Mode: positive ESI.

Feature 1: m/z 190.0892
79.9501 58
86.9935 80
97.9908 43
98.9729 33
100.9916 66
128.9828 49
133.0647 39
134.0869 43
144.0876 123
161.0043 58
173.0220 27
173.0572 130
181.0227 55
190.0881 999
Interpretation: Best ion formula, uncertain: C8H16NO2S+. A better scan would help confirm this. Elutes at 3.8 min.

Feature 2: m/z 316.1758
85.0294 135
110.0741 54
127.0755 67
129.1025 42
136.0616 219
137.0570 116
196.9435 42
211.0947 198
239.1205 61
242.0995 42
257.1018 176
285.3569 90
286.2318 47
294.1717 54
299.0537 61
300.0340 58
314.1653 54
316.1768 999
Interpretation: Best ion formula, uncertain: C15H26NO6+. The call may need more than this one scan. Elutes at 3.7 min.

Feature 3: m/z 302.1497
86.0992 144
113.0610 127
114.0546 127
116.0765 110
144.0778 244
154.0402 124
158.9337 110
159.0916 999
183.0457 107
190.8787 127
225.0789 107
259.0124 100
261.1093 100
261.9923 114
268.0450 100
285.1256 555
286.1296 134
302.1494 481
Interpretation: Likely trp-pro, NC(Cc1c[nH]c2ccccc12)C(=O)N1CCCC1C(=O)O or a close isomer (C16H19N3O3, [M+H]+). Elutes at 4.0 min.

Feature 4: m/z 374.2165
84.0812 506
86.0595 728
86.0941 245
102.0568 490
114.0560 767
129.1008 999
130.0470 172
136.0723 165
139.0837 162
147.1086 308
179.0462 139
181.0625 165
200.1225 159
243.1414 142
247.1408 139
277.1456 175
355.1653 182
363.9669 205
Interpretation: Low-mass fragments fit 86.0595 C4H8NO+, 84.0812 C5H10N+. Formula: undetermined. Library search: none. Elutes at 3.9 min.

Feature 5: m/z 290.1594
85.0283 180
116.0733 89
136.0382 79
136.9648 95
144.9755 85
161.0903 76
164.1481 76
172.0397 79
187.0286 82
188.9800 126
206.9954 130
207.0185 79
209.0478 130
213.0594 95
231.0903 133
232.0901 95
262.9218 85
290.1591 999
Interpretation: Low-mass fragments fit 85.0283 C4H5O2+. Formula: undetermined. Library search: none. Elutes at 2.4 min.

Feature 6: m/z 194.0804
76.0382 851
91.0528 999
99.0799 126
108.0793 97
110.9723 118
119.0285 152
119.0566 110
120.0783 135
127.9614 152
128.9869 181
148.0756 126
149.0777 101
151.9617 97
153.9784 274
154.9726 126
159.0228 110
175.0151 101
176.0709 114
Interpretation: Ion formula C10H12NO3+; adduct and structure open. Elutes at 3.8 min.

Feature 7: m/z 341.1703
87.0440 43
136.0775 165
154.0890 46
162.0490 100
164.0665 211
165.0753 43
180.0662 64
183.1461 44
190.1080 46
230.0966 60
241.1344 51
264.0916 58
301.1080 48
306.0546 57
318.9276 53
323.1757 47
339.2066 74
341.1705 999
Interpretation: Low-mass fragments fit 87.0440 C4H7O2+. Formula: undetermined. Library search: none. Elutes at 3.9 min.

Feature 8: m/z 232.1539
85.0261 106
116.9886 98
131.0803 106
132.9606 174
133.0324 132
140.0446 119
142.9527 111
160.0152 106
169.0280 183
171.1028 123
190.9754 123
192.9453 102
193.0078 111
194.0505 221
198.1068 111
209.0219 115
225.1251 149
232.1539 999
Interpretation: Best ion formula, uncertain: C11H22NO4+. A better scan would help confirm this. Some main peaks are unassigned, so the spectrum may be mixed. Elutes at 3.1 min.

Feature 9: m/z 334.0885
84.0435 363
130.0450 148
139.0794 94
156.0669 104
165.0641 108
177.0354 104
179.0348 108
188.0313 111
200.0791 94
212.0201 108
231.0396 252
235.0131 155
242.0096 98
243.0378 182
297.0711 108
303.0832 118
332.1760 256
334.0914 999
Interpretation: Losses from the precursor: C6H10O4 to 188.0313. Low-mass fragments fit 84.0435 C4H6NO+. Formula: undetermined. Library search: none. Elutes at 3.0 min.

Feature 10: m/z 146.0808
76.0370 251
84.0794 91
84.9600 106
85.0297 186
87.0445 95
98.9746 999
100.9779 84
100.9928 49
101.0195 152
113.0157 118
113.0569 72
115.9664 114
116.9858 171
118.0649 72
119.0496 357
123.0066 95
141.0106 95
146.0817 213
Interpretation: Best ion formula, uncertain: C6H12NO3+. Some main peaks are unassigned, so the spectrum may be mixed. Elutes at 0.9 min.

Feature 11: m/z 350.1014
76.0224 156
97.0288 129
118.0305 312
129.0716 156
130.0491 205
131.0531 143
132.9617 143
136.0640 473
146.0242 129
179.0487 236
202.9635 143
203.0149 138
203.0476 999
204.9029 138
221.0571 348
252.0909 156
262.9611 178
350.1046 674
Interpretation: Losses from the precursor: C5H7NO3 to 221.0571. Low-mass fragments fit 130.0491 C5H8NO3+, 97.0288 C5H5O2+. Formula: undetermined. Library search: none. Elutes at 1.3 min.

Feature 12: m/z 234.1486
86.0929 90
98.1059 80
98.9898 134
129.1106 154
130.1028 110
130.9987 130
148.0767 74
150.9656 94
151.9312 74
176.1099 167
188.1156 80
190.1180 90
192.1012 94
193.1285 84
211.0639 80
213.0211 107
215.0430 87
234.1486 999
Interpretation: Best ion formula, uncertain: C14H20NO2+. Elutes at 4.0 min.

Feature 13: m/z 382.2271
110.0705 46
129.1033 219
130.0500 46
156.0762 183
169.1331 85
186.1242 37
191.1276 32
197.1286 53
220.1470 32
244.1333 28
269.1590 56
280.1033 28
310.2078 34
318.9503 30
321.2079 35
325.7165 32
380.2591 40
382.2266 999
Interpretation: Low-mass fragments fit 130.0500 C5H8NO3+, 110.0705 C5H8N3+. Formula: undetermined. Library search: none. Elutes at 3.7 min.

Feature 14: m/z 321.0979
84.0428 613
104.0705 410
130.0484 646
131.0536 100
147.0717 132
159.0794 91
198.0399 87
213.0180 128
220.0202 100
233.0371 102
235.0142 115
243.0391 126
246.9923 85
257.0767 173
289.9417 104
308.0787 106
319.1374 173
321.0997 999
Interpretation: Low-mass fragments fit 104.0705 C4H10NO2+. Formula: undetermined. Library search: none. Elutes at 3.1 min.

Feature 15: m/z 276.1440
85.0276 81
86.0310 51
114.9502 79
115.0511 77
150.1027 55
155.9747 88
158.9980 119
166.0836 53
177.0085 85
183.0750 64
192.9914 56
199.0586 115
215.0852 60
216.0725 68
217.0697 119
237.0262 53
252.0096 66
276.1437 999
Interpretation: Losses from the precursor: C3H9N to 217.0697. Low-mass fragments fit 85.0276 C4H5O2+. Formula: undetermined. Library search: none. Elutes at 0.9 min.

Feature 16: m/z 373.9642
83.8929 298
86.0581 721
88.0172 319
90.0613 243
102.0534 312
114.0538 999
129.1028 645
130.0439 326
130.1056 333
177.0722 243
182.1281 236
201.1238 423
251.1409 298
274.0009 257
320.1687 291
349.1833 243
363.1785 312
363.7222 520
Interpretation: Low-mass fragments fit 129.1028 C6H13N2O+, 114.0538 C5H8NO2+. Formula: undetermined. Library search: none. Elutes at 3.9 min.

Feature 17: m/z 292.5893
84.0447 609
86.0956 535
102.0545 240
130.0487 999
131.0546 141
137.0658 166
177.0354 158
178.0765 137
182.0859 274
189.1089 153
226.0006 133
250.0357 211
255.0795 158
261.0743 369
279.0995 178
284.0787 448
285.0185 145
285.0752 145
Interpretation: Low-mass fragments fit 86.0956 C5H12N+, 84.0447 C4H6NO+. Formula: undetermined. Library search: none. Elutes at 3.4 min.

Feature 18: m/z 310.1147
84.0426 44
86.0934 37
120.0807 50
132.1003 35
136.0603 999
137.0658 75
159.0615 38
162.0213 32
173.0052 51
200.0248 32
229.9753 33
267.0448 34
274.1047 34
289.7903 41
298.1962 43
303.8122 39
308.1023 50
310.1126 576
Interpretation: Best ion formula, uncertain: C12H16N5O5+. Elutes at 3.6 min.
Peaks:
  120.0807: C8H10N+ (C4H6N4O5 lost)
  310.1126: C12H16N5O5+ precursor
Structure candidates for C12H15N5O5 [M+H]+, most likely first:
  CCOC(=O)C1OC(n2cnc3c(N)ncnc32)C(O)C1O (20%)
  CC(=O)OCC1OC(n2cnc3c(N)ncnc32)C(O)C1O (13%)
  CC(=O)OC1C(O)C(CO)OC1n1cnc2c(N)ncnc21 (3%)
  not listed (64%)

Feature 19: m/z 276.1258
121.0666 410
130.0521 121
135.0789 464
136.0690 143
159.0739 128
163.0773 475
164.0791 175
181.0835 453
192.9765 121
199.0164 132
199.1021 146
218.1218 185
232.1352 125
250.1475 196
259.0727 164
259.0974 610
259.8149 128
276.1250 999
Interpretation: Best ion formula, uncertain: C12H22NO4S+. Elutes at 4.0 min.

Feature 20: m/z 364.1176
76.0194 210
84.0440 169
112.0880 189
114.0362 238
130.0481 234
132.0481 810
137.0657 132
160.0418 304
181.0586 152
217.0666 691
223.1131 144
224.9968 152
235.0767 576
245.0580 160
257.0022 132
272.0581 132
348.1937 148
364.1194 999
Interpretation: Losses from the precursor: C5H7NO3 to 235.0767. Low-mass fragments fit 84.0440 C4H6NO+. Formula: undetermined. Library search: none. Elutes at 3.2 min.

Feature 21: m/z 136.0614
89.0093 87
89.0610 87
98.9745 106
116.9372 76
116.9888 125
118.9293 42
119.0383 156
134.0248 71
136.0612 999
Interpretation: Best ion formula, uncertain: C5H6N5+. Elutes at 2.3 min.

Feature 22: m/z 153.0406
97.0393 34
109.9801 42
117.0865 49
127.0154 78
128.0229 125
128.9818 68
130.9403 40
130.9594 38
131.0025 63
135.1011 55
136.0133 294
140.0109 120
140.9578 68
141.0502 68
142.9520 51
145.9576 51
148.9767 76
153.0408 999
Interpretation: C5H5N4O2+; most likely C5H4N4O2 as [M+H]+. No structure assigned. Elutes at 1.6 min.

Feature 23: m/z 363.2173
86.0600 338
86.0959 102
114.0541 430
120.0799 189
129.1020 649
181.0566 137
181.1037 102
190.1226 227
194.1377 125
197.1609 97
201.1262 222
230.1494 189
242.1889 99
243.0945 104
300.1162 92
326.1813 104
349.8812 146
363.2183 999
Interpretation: Low-mass fragments fit 120.0799 C8H10N+, 114.0541 C5H8NO2+, 86.0959 C5H12N+, 86.0600 C4H8NO+. Formula: undetermined. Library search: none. Elutes at 3.8 min.

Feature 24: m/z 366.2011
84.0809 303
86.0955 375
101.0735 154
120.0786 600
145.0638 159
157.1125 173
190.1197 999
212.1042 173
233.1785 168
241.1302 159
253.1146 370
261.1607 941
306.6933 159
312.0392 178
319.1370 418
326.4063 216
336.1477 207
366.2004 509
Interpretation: Best ion formula, uncertain: C18H28N3O5+. A better scan would help confirm this. Elutes at 3.8 min.

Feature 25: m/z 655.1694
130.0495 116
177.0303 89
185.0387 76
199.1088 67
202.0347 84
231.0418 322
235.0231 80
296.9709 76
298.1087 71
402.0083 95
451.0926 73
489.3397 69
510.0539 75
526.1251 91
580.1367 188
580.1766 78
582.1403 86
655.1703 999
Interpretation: Losses from the precursor: C2H5NO2 to 580.1367, C5H7NO3 to 526.1251. Low-mass fragments fit 130.0495 C5H8NO3+. Formula: undetermined. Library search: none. Elutes at 2.8 min.

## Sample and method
Species: Mus musculus
Instrument: maXis
Health: autism spectrum disorder model
Project: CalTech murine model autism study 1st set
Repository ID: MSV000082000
